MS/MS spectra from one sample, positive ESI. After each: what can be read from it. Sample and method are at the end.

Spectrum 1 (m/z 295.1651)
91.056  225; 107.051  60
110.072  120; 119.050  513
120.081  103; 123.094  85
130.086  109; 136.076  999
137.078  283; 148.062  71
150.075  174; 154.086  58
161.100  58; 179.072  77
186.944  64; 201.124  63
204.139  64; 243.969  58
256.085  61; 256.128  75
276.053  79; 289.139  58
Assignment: Ion C15H23N2O4+, likely [M+H]+ of C15H22N2O4; structure open. Class: Carboxylic acids and derivatives. Eluted at 1.8 min.
Annotated peaks: 91.056 = C7H7+ | 119.050 = C8H7O+ | 120.081 = C8H10N+ | 130.086 = C6H12NO2+ | 136.076 = C8H10NO+ | 150.075 = C5H12NO4+ | 154.086 = C8H12NO2+ | 201.124 = C9H17N2O3+ | 204.139 = C13H18NO+

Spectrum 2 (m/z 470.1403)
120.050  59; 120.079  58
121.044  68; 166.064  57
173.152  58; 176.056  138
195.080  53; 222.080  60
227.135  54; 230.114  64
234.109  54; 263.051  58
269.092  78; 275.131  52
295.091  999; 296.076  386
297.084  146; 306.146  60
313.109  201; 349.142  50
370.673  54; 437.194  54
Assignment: Ion formula probably C20H20N7O7+. Eluted at 1.8 min.
Annotated peaks: 120.079 = C8H10N+ | 166.064 = C12H8N+ | 195.080 = C14H11O+ | 222.080 = C5H12N5O5+ | 269.092 = C15H13N2O3+ | 275.131 = C17H15N4+ | 349.142 = C18H17N6O2+
Candidates for C20H19N7O7 [M+H]+, with the chance of each: 0.40 N=c1nc(O)c2nc(CN(C=O)c3ccc(C(=O)NC(CCC(=O)O)C(=O)O)cc3)cnc2[nH]1 | 0.60 not listed

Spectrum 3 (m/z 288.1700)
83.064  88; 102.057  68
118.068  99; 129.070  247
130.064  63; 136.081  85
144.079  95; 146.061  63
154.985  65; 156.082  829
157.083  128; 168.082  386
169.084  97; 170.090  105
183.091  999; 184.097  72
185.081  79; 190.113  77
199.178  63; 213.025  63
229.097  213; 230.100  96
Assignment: Ion formula probably C16H22N3O2+. Eluted at 2.0 min.
Annotated peaks: 129.070 = C10H9+ | 130.064 = C9H8N+ | 144.079 = C10H10N+ | 146.061 = C9H8NO+ | 156.082 = C11H10N+ | 168.082 = C12H10N+ | 170.090 = C7H12N3O2+ | 183.091 = C12H11N2+ | 229.097 = C13H13N2O2+

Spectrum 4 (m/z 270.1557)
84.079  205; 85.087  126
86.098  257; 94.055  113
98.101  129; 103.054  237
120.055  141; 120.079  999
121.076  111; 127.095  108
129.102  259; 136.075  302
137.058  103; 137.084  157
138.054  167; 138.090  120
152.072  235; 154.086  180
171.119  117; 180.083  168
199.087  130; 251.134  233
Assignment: Fragments with one fitting formula: 86.098 C5H12N+, 84.079 C5H10N+. Often a marker: 86.098 (leucine or isoleucine immonium), 84.079 (lysine or pipecolate immonium); isomers are possible. No formula scored well. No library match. Eluted at 2.2 min.

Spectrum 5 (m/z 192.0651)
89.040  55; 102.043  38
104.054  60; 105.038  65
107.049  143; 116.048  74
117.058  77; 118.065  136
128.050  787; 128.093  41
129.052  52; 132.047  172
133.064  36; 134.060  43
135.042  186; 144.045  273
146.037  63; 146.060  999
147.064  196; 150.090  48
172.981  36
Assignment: Tentatively (2-oxo-2,3-dihydro-1H-indol-3-yl)acetic acid, O=C(O)CC1C(O)=Nc2ccccc21 (C10H9NO3, [M+H]+). A better scan would help confirm this. Eluted at 2.2 min.
Annotated peaks: 89.040 = C7H5+ | 107.049 = C7H7O+ | 116.048 = C8H6N+ | 118.065 = C8H8N+ | 128.050 = C9H6N+ | 134.060 = C8H8NO+ | 135.042 = C8H7O2+ | 144.045 = C9H6NO+ | 146.060 = C9H8NO+
Candidates for C10H9NO3 [M+H]+, with the chance of each: 0.59 (2-oxo-2,3-dihydro-1H-indol-3-yl)acetic acid, O=C(O)CC1C(O)=Nc2ccccc21 | 0.08 3-(2-hydroxyacetyl)-1,3-dihydroindol-2-one, O=C(CO)C1C(=O)Nc2ccccc21 | 0.33 not listed

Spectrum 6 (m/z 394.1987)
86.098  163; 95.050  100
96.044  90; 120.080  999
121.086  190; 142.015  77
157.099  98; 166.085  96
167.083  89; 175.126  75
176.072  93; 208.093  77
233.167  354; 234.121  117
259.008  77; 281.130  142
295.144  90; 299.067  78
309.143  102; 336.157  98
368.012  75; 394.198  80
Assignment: Ion formula probably C19H28N3O6+. A better scan would help confirm this. Eluted at 2.3 min.
Annotated peaks: 95.050 = C6H7O+ | 96.044 = C5H6NO+ | 120.080 = C8H10N+ | 157.099 = C12H13+ | 166.085 = C9H12NO2+ | 167.083 = C8H11N2O2+ | 208.093 = C6H14N3O5+ | 233.167 = C14H21N2O+ | 281.130 = C17H17N2O2+ | 295.144 = C18H19N2O2+ | 309.143 = C15H21N2O5+ | 336.157 = C16H22N3O5+ | 394.198 = C19H28N3O6+ precursor

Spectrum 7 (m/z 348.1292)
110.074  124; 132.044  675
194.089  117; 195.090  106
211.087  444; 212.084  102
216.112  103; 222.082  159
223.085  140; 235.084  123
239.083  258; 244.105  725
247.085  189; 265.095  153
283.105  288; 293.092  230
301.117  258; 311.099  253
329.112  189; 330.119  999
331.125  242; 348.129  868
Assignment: Losses from the precursor: H2O to 330.119. No formula scored well. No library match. Eluted at 2.4 min.

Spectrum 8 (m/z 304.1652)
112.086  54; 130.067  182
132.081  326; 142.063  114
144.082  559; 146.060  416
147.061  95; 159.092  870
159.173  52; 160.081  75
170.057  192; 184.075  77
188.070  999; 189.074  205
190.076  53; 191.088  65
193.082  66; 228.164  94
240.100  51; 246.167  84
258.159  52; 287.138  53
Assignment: [M+H]+ of C16H21N3O3; a weak lead is Val-trp, CC(C)C(N)C(=O)NC(Cc1c[nH]c2ccccc12)C(=O)O or something close to it. Class: Carboxylic acids and derivatives. Eluted at 2.4 min.
Annotated peaks: 112.086 = C5H10N3+ | 130.067 = C9H8N+ | 132.081 = C9H10N+ | 142.063 = C10H8N+ | 144.082 = C10H10N+ | 146.060 = C9H8NO+ | 159.092 = C10H11N2+ | 170.057 = C6H8N3O3+ | 184.075 = C12H10NO+ | 188.070 = C11H10NO2+ | 240.100 = C15H14NO2+ | 258.159 = C15H20N3O+ | 287.138 = C16H19N2O3+
Candidates for C16H21N3O3 [M+H]+, with the chance of each: 0.59 Val-trp, CC(C)C(N)C(=O)NC(Cc1c[nH]c2ccccc12)C(=O)O | 0.07 2-(2-aminopentanoylamino)-3-(1H-indol-3-yl)propanoic acid, CCCC(N)C(=O)NC(Cc1c[nH]c2ccccc12)C(=O)O | 0.04 tryptophylvaline, CC(C)C(NC(=O)C(N)Cc1c[nH]c2ccccc12)C(=O)O | 0.30 not listed

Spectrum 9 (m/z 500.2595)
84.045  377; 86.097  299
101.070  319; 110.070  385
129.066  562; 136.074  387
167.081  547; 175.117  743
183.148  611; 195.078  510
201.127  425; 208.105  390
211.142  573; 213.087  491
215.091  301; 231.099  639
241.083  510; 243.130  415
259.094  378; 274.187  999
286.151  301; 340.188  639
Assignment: Ion formula probably C22H35N7NaO5+. This ion alone may not settle the call. Eluted at 2.7 min.
Annotated peaks: 84.045 = C4H6NO+ | 86.097 = C5H12N+ | 101.070 = C4H9N2O+ | 110.070 = C5H8N3+ | 201.127 = C14H17O+

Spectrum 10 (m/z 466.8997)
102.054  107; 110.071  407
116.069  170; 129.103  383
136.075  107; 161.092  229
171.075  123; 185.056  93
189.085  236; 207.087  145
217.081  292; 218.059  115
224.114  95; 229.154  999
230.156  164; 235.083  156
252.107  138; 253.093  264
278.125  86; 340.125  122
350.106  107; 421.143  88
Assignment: Fragments with one fitting formula: 116.069 C5H10NO2+, 102.054 C4H8NO2+. No formula scored well. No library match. Eluted at 2.7 min.

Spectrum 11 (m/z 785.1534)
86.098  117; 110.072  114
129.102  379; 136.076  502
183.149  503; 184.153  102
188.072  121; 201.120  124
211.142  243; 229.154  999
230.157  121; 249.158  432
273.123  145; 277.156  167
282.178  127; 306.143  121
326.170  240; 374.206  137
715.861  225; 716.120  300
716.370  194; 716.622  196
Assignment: Fragments with one fitting formula: 86.098 C5H12N+. No formula scored well. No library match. Eluted at 3.5 min.

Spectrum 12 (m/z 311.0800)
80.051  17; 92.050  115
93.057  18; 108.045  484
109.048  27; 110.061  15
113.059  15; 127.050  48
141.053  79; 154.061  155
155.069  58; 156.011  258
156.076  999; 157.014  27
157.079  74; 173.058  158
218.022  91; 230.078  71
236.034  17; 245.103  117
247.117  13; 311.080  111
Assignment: [M+H]+ of C12H14N4O4S, probably Sulfadimethoxine, COc1cc(NS(=O)(=O)c2ccc(N)cc2)nc(OC)n1. Class: Benzene and substituted derivatives. Eluted at 3.8 min.
Annotated peaks: 92.050 = C6H6N+ from *c1ccc(N)cc1 | 108.045 = C6H6NO+ | 127.050 = C5H7N2O2+ | 154.061 = C6H8N3O2+ from *Nc1cc(OC)nc(OC)n1 | 156.011 = C6H6NO2S+ from *S(=O)(=O)c1ccc(N)cc1 | 156.076 = C6H10N3O2+ from *Nc1cc(OC)nc(OC)n1 | 218.022 = C6H8N3O4S+ from *S(=O)(=O)Nc1cc(OC)nc(OC)n1 | 245.103 = C12H13N4O2+ | 311.080 = C12H15N4O4S+ precursor
Candidates for C12H14N4O4S [M+H]+, with the chance of each: 0.78 Sulfadimethoxine, COc1cc(NS(=O)(=O)c2ccc(N)cc2)nc(OC)n1 | 0.09 sulphamoprine, COc1cc(OC)nc(NS(=O)(=O)c2ccc(N)cc2)n1 | 0.05 Sulfadoxine, COc1ncnc(NS(=O)(=O)c2ccc(N)cc2)c1OC | 0.08 not listed

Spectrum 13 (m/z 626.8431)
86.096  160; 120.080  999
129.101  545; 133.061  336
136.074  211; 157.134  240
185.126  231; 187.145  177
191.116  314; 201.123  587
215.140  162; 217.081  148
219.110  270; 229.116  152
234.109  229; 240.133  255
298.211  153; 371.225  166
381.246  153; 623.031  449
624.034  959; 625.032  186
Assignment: Fragments with one fitting formula: 86.096 C5H12N+. Often a marker: 86.096 (leucine or isoleucine immonium); isomers are possible. No formula scored well. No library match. Eluted at 3.9 min.

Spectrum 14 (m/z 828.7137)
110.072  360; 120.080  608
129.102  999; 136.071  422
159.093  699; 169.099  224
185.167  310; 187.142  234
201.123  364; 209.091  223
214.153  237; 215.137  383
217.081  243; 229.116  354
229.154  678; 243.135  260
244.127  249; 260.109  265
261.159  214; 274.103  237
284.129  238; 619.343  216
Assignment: No formula scored well. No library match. Eluted at 4.3 min.

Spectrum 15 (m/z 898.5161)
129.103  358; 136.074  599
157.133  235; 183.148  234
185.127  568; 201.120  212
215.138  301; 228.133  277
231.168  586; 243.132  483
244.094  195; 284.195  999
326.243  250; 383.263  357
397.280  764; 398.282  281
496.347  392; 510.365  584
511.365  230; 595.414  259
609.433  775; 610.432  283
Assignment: No formula scored well. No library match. Eluted at 4.6 min.

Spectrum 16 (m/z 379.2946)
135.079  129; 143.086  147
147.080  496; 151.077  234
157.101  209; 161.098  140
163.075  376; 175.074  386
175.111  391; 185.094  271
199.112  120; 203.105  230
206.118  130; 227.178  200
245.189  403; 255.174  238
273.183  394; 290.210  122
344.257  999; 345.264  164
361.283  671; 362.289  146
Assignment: Ion formula probably C22H39N2O3+. Eluted at 4.8 min.
Annotated peaks: 135.079 = C9H11O+ | 143.086 = C11H11+ | 147.080 = C10H11O+ | 157.101 = C12H13+ | 163.075 = C10H11O2+ | 175.074 = C11H11O2+ | 175.111 = C12H15O+ | 185.094 = C13H13O+ | 199.112 = C14H15O+ | 203.105 = C13H15O2+ | 206.118 = C12H16NO2+ | 245.189 = C17H25O+ | 290.210 = C18H28NO2+ | 344.257 = C22H34NO2+ | 361.283 = C22H37N2O2+

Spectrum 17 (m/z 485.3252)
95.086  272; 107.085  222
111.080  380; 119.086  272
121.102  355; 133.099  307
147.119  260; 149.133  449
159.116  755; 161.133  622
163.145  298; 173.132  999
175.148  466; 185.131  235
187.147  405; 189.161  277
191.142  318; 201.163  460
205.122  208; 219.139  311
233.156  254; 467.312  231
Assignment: Ion C30H45O5+, likely [M+H]+ of C30H44O5; structure open. Class: Prenol lipids. Eluted at 4.9 min.
Annotated peaks: 95.086 = C7H11+ | 107.085 = C8H11+ | 111.080 = C7H11O+ | 119.086 = C9H11+ | 121.102 = C9H13+ | 133.099 = C10H13+ | 149.133 = C11H17+ | 159.116 = C12H15+ | 161.133 = C12H17+ | 173.132 = C13H17+ | 175.148 = C13H19+ | 185.131 = C14H17+ | 187.147 = C14H19+ | 189.161 = C14H21+ | 191.142 = C13H19O+ | 201.163 = C15H21+ | 205.122 = C13H17O2+ | 219.139 = C14H19O2+ | 467.312 = C30H43O4+

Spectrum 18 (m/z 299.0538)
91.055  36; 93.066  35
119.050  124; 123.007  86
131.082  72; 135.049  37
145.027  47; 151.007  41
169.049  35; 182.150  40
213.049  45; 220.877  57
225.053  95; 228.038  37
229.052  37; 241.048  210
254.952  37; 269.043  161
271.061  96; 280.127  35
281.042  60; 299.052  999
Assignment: Ion formula C16H11O6+; adduct and structure open. Eluted at 5.0 min.

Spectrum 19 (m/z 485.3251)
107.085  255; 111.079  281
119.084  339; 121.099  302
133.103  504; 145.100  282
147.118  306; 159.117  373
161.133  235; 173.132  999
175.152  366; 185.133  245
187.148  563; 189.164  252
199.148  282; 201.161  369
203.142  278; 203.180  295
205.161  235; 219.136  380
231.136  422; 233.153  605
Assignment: Ion formula probably C30H45O5+. Eluted at 5.1 min.
Annotated peaks: 107.085 = C8H11+ | 111.079 = C7H11O+ | 119.084 = C9H11+ | 121.099 = C9H13+ | 133.103 = C10H13+ | 145.100 = C11H13+ | 147.118 = C11H15+ | 159.117 = C12H15+ | 161.133 = C12H17+ | 173.132 = C13H17+ | 185.133 = C14H17+ | 187.148 = C14H19+ | 189.164 = C14H21+ | 199.148 = C15H19+ | 203.142 = C14H19O+ | 203.180 = C15H23+ | 219.136 = C14H19O2+ | 231.136 = C15H19O2+ | 233.153 = C15H21O2+

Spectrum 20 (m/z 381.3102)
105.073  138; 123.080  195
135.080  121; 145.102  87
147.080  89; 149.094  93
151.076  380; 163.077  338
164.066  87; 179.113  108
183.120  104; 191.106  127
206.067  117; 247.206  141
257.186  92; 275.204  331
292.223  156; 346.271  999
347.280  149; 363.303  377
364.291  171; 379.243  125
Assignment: Ion formula probably C22H41N2O3+. Eluted at 5.1 min.
Annotated peaks: 123.080 = C8H11O+ | 135.080 = C9H11O+ | 145.102 = C11H13+ | 147.080 = C10H11O+ | 149.094 = C10H13O+ | 151.076 = C9H11O2+ | 191.106 = C12H15O2+ | 247.206 = C17H27O+ | 257.186 = C13H25N2O3+ | 292.223 = C18H30NO2+ | 346.271 = C22H36NO2+ | 363.303 = C22H39N2O2+

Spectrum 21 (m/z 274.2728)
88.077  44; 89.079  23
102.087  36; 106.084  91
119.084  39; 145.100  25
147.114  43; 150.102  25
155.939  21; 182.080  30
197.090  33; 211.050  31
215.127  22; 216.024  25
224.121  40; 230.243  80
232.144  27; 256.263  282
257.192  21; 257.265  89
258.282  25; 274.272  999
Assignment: Ion C16H36NO2+, likely [M+H]+ of C16H35NO2; structure open. Eluted at 5.2 min.

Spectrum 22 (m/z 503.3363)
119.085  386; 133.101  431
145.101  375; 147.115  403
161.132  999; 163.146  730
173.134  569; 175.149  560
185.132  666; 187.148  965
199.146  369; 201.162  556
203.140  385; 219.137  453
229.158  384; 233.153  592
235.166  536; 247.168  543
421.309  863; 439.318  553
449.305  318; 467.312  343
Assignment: Ion formula C30H47O6+; adduct and structure open. A better scan would help confirm this. Eluted at 5.4 min.
Annotated peaks: 119.085 = C9H11+ | 133.101 = C10H13+ | 145.101 = C11H13+ | 147.115 = C11H15+ | 161.132 = C12H17+ | 163.146 = C12H19+ | 175.149 = C13H19+ | 185.132 = C14H17+ | 187.148 = C14H19+ | 199.146 = C15H19+ | 201.162 = C15H21+ | 203.140 = C14H19O+ | 219.137 = C14H19O2+ | 229.158 = C16H21O+ | 233.153 = C15H21O2+ | 235.166 = C15H23O2+ | 247.168 = C16H23O2+ | 421.309 = C29H41O2+ | 439.318 = C29H43O3+ | 449.305 = C30H41O3+ | 467.312 = C30H43O4+

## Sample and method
Organism: Mus musculus
Instrument: impact
Health: healthy
Extract: methanol-water (1:1)
Method: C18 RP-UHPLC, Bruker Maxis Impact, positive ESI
Material: caecum tissue
Data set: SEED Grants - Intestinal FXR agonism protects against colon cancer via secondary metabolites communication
